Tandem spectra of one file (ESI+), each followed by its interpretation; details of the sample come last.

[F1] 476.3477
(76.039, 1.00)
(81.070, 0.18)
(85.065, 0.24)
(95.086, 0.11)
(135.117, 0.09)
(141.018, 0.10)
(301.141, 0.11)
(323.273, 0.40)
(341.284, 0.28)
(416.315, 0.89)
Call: Likely formula C27H45N3O4 ([M+H]+, ion C27H46N3O4+). A better scan would help confirm this. Observed at 5.0 min.
Ranked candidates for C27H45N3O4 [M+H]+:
- CC(CCC(=O)NCC(=O)O)C1CCC2C3CCC4CC(NC(N)=O)CCC4(C)C3CCC12C (in silico) (12%)
- not listed (88%)
Peak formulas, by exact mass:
- 416.315: C26H42NO3+ loss of CH4N2O
- 341.284: C24H37O+
- 323.273: C24H35+
- 141.018: C6H5O4+
- 135.117: C10H15+
- 95.086: C7H11+
- 85.065: C5H9O+
- 81.070: C6H9+
- 76.039: C2H6NO2+

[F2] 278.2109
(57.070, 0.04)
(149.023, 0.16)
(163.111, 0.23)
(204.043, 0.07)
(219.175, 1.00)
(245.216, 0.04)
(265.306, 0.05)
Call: Tentative composition C17H28NO2+. Observed at 6.4 min.
Peak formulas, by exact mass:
- 219.175: C15H23O+ loss of C2H5NO
- 163.111: C11H15O+
- 57.070: C4H9+

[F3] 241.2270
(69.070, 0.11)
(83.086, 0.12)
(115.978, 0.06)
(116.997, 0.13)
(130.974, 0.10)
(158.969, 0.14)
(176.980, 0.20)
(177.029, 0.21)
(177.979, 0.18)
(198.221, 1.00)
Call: Tentative composition C14H29N2O+. Observed at 5.6 min.
Peak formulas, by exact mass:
- 198.221: C13H28N+ loss of HNCO
- 83.086: C6H11+
- 69.070: C5H9+

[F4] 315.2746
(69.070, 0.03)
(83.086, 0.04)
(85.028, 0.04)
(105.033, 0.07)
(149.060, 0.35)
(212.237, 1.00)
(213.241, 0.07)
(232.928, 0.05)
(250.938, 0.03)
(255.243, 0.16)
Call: Tentative formulas, best first: C16H35N4O2+ (78% of fragment height). Top candidate: [M+H]+ of C16H34N4O2. Under C16H35N4O2+: peaks explained: 255.243 C15H31N2O+, 212.237 C14H30N+, 149.060 C9H9O2+, 105.033 C7H5O+, 85.028 C4H5O2+, 83.086 C6H11+. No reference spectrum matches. Observed at 6.0 min.

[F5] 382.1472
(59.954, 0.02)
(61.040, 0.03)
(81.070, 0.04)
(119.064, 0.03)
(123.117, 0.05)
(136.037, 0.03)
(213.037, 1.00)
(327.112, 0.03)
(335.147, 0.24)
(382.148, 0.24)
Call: Tentative composition C16H25NNaO8+. Observed at 5.6 min.
Peak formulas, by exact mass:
- 382.148: C16H25NNaO8+ precursor
- 213.037: C7H10NaO6+
- 123.117: C9H15+

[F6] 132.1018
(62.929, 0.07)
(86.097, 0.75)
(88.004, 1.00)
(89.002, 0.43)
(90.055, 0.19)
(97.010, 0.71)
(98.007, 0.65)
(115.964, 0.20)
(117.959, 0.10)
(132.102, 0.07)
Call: Likely formula C6H13NO2 ([M+H]+, ion C6H14NO2+). Some main peaks are unassigned, so the spectrum may be mixed. Observed at 10.5 min.

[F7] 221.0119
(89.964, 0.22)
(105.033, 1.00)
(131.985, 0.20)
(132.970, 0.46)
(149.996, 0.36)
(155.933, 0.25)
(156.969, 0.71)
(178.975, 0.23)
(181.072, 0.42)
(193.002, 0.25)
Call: Reads as inorganic or metal-containing ion. Observed at 6.9 min.

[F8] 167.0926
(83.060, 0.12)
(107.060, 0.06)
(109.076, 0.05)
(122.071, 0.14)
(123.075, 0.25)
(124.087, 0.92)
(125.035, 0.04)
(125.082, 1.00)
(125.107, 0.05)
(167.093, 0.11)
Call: Likely formula C7H10N4O ([M+H]+, ion C7H11N4O+). Observed at 11.6 min.
Ranked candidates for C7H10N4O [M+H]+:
- N-(2-amino-6-methylpyrimidin-4-yl)acetamide, CC(=O)Nc1cc(C)nc(N)n1 (29%)
- CC(=O)Nc1nc(C)nc(C)n1 (in silico) (5%)
- not listed (66%)
Peak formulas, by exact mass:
- 167.093: C7H11N4O+ precursor
- 125.082: C5H9N4+ loss of C2H2O
- 124.087: C6H10N3+ loss of HNCO
- 122.071: C6H8N3+ loss of CH3NO
- 109.076: C6H9N2+ loss of CH2N2O
- 107.060: C6H7N2+ loss of CH4N2O
- 83.060: C4H7N2+ loss of C3H4N2O

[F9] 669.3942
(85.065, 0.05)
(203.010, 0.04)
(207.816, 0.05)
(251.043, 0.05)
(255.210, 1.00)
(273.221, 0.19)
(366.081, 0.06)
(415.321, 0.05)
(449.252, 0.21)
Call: Tentative formulas, best first: C30H63NaO12P+ (93% of fragment height); C34H57N2O11+ (87% of fragment height). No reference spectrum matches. Observed at 5.5 min.

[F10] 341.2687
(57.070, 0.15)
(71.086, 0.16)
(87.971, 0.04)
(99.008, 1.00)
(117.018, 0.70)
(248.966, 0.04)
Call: [M+H]+ of C20H36O4, probably Bis(2-ethylhexyl), CCCCC(CC)COC(=O)C=CC(=O)OCC(CC)CCCC. Observed at 8.4 min.
Ranked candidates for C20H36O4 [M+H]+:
- Bis(2-ethylhexyl), CCCCC(CC)COC(=O)C=CC(=O)OCC(CC)CCCC (80%)
- not listed (20%)
Peak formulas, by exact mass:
- 117.018: C4H5O4+
- 99.008: C4H3O3+
- 71.086: C5H11+
- 57.070: C4H9+ from *CCCC

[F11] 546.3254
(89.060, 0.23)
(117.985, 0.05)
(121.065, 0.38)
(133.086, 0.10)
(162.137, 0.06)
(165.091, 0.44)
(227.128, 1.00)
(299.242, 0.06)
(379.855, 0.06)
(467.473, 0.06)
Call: Likely formula C27H44O10 ([M+NH4]+, ion C27H48NO10+). Observed at 5.9 min.
Ranked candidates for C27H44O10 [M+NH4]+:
- C#CCOCCOCCOCCOCCOCCOCCOCCOCCOCCOc1ccccc1 (12%)
- not listed (88%)
Peak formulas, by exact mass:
- 227.128: C12H19O4+
- 165.091: C10H13O2+
- 133.086: C6H13O3+
- 121.065: C8H9O+
- 89.060: C4H9O2+

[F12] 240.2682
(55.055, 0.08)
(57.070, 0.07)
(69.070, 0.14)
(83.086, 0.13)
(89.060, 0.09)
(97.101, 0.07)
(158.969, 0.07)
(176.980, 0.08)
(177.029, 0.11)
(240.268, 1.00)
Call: Tentative composition C16H34N+. Observed at 6.7 min.

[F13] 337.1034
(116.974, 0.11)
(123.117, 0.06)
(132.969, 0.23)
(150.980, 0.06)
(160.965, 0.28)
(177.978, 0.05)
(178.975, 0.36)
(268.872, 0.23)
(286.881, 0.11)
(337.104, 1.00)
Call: By mass alone: 123.117 C9H15+. Formula: undetermined. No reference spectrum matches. Observed at 12.0 min.

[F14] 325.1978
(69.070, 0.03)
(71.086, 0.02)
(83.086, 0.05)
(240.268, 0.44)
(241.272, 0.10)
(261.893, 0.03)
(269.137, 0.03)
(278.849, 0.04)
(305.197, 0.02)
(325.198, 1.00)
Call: Tentative composition C16H30NaO5+. This ion alone may not settle the call. Observed at 7.1 min.

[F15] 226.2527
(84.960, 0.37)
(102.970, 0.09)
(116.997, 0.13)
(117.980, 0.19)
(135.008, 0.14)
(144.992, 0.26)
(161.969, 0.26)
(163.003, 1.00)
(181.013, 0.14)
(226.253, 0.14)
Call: Tentative composition C15H32N+. Some main peaks are unassigned, so the spectrum may be mixed. Observed at 6.3 min.

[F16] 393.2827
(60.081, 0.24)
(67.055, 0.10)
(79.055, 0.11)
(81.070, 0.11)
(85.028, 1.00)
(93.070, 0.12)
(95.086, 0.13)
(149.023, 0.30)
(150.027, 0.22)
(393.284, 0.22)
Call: By mass alone: 95.086 C7H11+, 93.070 C7H9+, 85.028 C4H5O2+, 81.070 C6H9+, 79.055 C6H7+, 67.055 C5H7+, 60.081 C3H10N+. Often a marker: 85.028 (the acylcarnitine marker); isomers are possible. Formula: undetermined. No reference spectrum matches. Observed at 5.3 min.

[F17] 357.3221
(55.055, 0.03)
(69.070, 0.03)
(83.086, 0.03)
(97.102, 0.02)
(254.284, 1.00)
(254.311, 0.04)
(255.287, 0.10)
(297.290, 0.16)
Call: Tentative formulas, best first: C19H41N4O2+ (74% of fragment height). Top candidate: [M+H]+ of C19H40N4O2. Under C19H41N4O2+: fragments: 297.290 C18H37N2O+, 254.284 C17H36N+. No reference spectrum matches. Observed at 7.0 min.

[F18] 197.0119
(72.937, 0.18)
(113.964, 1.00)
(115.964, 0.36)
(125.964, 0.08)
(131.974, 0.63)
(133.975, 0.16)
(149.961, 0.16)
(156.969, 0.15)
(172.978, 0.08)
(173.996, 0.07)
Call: Reads as inorganic or metal-containing ion. Observed at 7.6 min.

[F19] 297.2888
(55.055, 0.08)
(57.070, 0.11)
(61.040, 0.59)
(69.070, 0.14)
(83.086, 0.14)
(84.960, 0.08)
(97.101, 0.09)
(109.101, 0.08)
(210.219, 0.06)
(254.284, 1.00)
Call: Losses from the precursor: HNCO to 254.284. Tentative formulas, best first: C18H37N2O+ (77% of fragment height). Top candidate: [M+H]+ of C18H36N2O. Under C18H37N2O+: main product ions: 254.284 C17H36N+, 109.101 C8H13+, 97.101 C7H13+, 83.086 C6H11+, 69.070 C5H9+, 57.070 C4H9+, 55.055 C4H7+. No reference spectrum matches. Observed at 7.0 min.

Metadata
Species: Homo sapiens
MS platform: Q Exactive
Study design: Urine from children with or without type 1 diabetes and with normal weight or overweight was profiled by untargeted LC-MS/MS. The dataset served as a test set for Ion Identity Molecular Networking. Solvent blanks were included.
Material: urine
Method: C18 RP-UHPLC, positive mode, Q Exactive
Project: IIN - Seed Urine Data
